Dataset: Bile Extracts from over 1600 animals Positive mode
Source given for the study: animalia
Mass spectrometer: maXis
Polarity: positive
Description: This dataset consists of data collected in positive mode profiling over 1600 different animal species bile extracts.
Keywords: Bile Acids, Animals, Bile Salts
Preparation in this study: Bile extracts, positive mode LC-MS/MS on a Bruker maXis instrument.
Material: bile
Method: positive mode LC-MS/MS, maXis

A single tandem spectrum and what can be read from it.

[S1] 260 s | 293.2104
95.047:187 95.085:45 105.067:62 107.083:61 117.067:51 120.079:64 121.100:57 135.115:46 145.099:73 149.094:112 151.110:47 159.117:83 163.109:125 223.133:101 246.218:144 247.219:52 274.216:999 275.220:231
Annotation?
Best ion formula, uncertain: C18H29O3+.
